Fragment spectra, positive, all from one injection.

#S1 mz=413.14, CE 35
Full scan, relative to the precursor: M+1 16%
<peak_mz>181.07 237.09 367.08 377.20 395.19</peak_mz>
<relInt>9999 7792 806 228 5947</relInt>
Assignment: Best ion formula, uncertain: C19H25O10+. The call may need more than this one scan. It comes off at 34.5 min.

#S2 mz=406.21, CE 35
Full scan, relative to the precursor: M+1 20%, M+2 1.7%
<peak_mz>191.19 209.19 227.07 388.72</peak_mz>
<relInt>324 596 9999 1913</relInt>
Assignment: Best ion formula, uncertain: C18H32NO9+. The call may need more than this one scan. It comes off at 25.2 min.

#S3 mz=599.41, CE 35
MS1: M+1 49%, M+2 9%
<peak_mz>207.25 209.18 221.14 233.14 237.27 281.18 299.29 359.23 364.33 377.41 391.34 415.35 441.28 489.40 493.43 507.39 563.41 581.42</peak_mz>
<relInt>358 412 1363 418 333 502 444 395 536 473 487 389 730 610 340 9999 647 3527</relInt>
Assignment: Best ion formula, uncertain: C40H55O4+. The call may need more than this one scan. It comes off at 42.5 min.

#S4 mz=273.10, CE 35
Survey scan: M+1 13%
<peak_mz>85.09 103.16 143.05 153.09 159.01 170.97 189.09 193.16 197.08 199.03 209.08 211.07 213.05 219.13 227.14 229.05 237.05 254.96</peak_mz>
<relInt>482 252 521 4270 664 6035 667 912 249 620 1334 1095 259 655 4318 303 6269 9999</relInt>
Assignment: Best ion formula, uncertain: C12H17O7+. The call may need more than this one scan. It comes off at 25.3 min.

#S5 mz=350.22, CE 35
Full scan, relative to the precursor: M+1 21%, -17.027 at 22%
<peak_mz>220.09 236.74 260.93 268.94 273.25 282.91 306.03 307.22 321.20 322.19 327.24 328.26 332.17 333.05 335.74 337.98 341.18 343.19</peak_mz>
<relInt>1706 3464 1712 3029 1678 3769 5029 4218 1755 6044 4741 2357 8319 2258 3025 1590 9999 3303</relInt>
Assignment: Best ion formula, uncertain: C16H32NO7+. The call may need more than this one scan. It comes off at 32.9 min.

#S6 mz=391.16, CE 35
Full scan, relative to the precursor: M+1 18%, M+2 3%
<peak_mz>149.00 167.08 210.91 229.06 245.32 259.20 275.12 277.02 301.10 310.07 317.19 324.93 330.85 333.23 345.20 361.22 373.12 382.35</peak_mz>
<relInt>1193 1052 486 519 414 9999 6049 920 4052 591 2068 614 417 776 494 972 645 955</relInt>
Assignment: Best ion formula, uncertain: C15H28NaO10+. The call may need more than this one scan. It comes off at 21.8 min.

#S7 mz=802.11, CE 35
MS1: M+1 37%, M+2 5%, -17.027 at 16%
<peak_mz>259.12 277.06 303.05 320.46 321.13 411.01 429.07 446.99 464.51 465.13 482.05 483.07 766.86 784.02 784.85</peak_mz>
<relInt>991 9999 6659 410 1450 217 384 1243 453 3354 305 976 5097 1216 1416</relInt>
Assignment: Best ion formula, uncertain: C34H28NO22+. The call may need more than this one scan. It comes off at 18.7 min.
Structure candidates for C34H24O22 [M+NH4]+, most likely first: Pedunculagin, O=C1OCC2OC(O)C3OC(=O)c4cc(O)c(O)c(O)c4-c4c(cc(O)c(O)c4O)C(=O)OC3C2OC(=O)c2cc(O)c(O)c(O)c2-c2c1cc(O)c(O)c2O, p=30%; O=C1OCC2OC(O)C3OC(=O)c4cc(O)c(O)c(O)c4-c4c(cc(O)c(O)c4O)C(=O)OC2C3OC(=O)c2cc(O)c(O)c(O)c2-c2c1cc(O)c(O)c2O, p=3%; O=C1OCC2OC3OC(=O)c4cc(O)c(O)c(O)c4-c4c(cc(O)c(O)c4O)C(=O)OC(C3O)C2OC(=O)c2cc(O)c(O)c(O)c2-c2c1cc(O)c(O)c2O, p=3%; none of these, p=64%

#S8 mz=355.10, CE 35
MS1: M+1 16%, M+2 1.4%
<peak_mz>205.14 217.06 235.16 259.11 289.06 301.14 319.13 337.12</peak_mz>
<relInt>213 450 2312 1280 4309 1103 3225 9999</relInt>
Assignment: Best ion formula, uncertain: C16H19O9+. The call may need more than this one scan. It comes off at 22.9 min.

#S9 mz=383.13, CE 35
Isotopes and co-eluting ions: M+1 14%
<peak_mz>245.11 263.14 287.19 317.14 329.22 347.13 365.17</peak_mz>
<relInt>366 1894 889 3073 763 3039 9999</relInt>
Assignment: Best ion formula, uncertain: C18H23O9+. The call may need more than this one scan. It comes off at 29.2 min.

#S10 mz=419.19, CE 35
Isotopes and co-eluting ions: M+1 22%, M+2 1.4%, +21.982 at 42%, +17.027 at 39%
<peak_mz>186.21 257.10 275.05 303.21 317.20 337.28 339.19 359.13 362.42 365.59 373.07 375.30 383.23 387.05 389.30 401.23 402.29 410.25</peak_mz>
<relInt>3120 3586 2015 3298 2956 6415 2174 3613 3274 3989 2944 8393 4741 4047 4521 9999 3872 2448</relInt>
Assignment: Best ion formula, uncertain: C19H31O10+. The call may need more than this one scan. It comes off at 32.5 min.

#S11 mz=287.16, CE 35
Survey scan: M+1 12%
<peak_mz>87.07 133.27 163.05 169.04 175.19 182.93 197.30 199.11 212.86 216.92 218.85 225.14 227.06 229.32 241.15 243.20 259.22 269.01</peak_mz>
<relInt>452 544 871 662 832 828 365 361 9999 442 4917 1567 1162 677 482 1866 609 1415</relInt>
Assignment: Best ion formula, uncertain: C18H23O3+. The call may need more than this one scan. It comes off at 5.5 min.

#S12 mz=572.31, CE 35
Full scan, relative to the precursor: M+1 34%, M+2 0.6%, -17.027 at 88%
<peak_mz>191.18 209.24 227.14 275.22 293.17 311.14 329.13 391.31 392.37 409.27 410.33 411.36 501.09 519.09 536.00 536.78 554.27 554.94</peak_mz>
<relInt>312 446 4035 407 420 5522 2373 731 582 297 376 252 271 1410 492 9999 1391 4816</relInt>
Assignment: Best ion formula, uncertain: C28H46NO11+. The call may need more than this one scan. It comes off at 35.9 min.

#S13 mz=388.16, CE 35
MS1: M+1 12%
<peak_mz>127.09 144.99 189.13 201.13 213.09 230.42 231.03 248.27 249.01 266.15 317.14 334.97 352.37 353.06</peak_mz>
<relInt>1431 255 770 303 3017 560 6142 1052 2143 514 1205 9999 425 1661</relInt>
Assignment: Best ion formula, uncertain: C17H26NO9+. The call may need more than this one scan. It comes off at 33.7 min.

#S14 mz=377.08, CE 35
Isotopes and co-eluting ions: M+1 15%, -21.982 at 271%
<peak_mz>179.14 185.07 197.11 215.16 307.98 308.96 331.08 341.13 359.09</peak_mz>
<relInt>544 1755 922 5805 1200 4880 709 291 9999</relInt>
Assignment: Best ion formula, uncertain: C16H18NaO9+. The call may need more than this one scan. It comes off at 24.1 min.

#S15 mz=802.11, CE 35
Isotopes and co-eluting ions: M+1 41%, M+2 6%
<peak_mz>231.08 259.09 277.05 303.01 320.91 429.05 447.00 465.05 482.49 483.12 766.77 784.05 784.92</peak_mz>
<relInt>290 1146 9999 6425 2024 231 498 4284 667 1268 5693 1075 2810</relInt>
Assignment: Best ion formula, uncertain: C34H28NO22+. The call may need more than this one scan. It comes off at 21.2 min.

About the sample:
Species named by the depositors: Eucalyptus camaldulensis
Mass spectrometer: LTQ-FT (Thermo Fisher Scientific)
Run details: organism: Eucalyptus camaldulensis; isolate: KDRI2022_SE32_EC0001; tissue: leaf
Project: Eucalyptus camaldulensis leaf metabolite analysis
Accession: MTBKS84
